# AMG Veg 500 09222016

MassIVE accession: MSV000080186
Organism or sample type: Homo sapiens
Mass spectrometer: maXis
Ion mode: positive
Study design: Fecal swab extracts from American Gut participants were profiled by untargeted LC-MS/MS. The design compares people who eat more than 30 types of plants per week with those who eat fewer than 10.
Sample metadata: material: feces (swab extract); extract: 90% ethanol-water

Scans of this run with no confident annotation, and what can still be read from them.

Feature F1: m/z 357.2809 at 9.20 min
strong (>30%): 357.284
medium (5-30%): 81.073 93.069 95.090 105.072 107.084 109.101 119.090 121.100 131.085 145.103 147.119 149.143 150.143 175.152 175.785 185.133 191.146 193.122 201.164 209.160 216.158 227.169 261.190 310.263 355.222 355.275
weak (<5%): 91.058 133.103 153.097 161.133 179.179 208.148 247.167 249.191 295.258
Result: Low-mass fragments fit 161.133 C12H17+, 147.119 C11H15+, 109.101 C8H13+. No formula scored well. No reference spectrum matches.

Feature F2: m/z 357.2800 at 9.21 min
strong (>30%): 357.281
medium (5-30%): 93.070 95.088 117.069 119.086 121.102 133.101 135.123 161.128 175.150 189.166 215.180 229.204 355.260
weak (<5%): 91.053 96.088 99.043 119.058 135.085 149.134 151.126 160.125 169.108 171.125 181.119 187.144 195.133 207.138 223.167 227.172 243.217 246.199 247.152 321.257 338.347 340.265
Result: Ion formula C24H37O2+; adduct and structure open.

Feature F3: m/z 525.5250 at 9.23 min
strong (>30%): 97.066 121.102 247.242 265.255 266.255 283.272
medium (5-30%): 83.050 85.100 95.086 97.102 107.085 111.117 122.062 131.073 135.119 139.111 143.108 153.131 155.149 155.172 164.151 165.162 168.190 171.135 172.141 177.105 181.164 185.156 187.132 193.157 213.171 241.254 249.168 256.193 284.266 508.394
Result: Ion formula probably C34H69O3+.
